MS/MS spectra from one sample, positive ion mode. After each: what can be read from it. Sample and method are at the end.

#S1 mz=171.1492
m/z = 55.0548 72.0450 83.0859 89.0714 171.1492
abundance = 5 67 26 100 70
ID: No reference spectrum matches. No confident formula. Small ions: 89.0714 C3H9N2O+, 83.0859 C6H11+, 72.0450 C3H6NO+, 55.0548 C4H7+. Eluted at 0.0 min.

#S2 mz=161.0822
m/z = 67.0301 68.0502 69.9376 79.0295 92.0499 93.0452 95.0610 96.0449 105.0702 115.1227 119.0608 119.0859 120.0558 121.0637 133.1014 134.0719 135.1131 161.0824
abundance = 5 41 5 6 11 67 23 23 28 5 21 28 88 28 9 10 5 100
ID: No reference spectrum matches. No confident formula. Small ions: 134.0719 C7H8N3+, 120.0558 C6H6N3+, 119.0859 C9H11+, 119.0608 C7H7N2+, 105.0702 C8H9+, 96.0449 C5H6NO+, 95.0610 C5H7N2+, 93.0452 C5H5N2+, 92.0499 C6H6N+, 79.0295 C4H3N2+. Eluted at 0.1 min.

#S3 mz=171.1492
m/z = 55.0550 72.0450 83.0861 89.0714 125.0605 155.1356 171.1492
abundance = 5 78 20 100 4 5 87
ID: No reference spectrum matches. No confident formula. Small ions: 89.0714 C3H9N2O+, 83.0861 C6H11+, 72.0450 C3H6NO+. Eluted at 0.1 min.

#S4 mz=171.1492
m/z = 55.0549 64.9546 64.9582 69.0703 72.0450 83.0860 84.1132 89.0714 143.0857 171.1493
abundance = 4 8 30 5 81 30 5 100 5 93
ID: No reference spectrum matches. No confident formula. Small ions: 89.0714 C3H9N2O+, 83.0860 C6H11+, 72.0450 C3H6NO+. Eluted at 0.2 min.

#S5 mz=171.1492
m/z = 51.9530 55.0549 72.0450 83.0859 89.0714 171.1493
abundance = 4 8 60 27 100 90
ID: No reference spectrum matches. No confident formula. Small ions: 89.0714 C3H9N2O+, 83.0859 C6H11+, 72.0450 C3H6NO+. Eluted at 0.2 min.

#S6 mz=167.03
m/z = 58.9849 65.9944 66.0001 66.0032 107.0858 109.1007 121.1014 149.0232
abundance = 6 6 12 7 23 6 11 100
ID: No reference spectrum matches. No confident formula. Eluted at 0.3 min.

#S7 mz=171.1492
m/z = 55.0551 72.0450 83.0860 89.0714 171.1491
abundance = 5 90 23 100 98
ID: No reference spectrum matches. No confident formula. Small ions: 89.0714 C3H9N2O+, 83.0860 C6H11+, 72.0450 C3H6NO+. Eluted at 0.3 min.

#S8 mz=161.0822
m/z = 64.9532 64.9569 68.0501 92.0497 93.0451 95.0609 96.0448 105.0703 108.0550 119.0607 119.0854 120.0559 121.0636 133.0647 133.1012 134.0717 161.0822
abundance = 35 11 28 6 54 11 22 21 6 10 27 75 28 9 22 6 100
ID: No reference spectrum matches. No confident formula. Small ions: 134.0717 C7H8N3+, 133.0647 C9H9O+, 120.0559 C6H6N3+, 119.0854 C9H11+, 119.0607 C7H7N2+, 105.0703 C8H9+, 96.0448 C5H6NO+, 95.0609 C5H7N2+, 93.0451 C5H5N2+, 92.0497 C6H6N+, 68.0501 C4H6N+. Eluted at 0.3 min.

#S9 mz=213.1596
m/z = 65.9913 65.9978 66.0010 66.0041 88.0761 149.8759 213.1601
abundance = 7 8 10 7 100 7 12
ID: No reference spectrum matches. No confident formula. Small ions: 88.0761 C4H10NO+. Eluted at 0.3 min.

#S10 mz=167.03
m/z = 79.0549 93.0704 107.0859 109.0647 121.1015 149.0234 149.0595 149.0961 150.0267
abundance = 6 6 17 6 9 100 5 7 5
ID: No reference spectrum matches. No confident formula. Eluted at 0.4 min.

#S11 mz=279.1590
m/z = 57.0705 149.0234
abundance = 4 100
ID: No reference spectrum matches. No confident formula. Eluted at 0.4 min.

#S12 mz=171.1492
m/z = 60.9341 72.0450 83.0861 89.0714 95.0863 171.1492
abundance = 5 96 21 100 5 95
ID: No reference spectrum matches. No confident formula. Small ions: 89.0714 C3H9N2O+, 83.0861 C6H11+, 72.0450 C3H6NO+. Eluted at 0.4 min.

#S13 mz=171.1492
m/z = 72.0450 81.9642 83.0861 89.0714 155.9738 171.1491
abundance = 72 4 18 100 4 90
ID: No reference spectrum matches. No confident formula. Small ions: 89.0714 C3H9N2O+, 83.0861 C6H11+, 72.0450 C3H6NO+. Eluted at 0.5 min.

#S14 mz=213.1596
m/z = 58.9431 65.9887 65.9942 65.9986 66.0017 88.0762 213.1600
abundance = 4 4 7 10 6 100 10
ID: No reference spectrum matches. No confident formula. Small ions: 88.0762 C4H10NO+. Eluted at 0.5 min.

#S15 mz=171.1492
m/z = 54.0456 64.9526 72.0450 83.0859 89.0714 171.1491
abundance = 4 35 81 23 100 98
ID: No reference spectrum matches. No confident formula. Small ions: 89.0714 C3H9N2O+, 83.0859 C6H11+, 72.0450 C3H6NO+. Eluted at 0.6 min.

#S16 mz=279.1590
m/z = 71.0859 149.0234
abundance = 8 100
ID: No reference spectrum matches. No confident formula. Small ions: 71.0859 C5H11+. Eluted at 0.6 min.

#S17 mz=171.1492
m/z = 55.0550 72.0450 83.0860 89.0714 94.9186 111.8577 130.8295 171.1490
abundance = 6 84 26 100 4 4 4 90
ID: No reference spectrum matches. No confident formula. Small ions: 89.0714 C3H9N2O+, 83.0860 C6H11+, 72.0450 C3H6NO+. Eluted at 0.6 min.

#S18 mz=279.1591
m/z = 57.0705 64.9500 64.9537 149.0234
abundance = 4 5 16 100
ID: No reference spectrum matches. No confident formula. Eluted at 0.6 min.

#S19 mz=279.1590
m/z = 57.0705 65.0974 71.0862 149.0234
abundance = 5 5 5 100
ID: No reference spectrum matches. No confident formula. Eluted at 0.8 min.

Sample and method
Species: Euphorbiaceae
MS platform: Q-Exactive Plus
Preparation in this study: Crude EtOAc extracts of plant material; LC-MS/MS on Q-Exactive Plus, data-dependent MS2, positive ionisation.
Extract: ethyl acetate
Setting: New Caledonia
Method: Q-Exactive Plus, ddMS2, positive mode
Material: plant crude extract
Study: New Caledonian Euphorbiaceae part2
Repository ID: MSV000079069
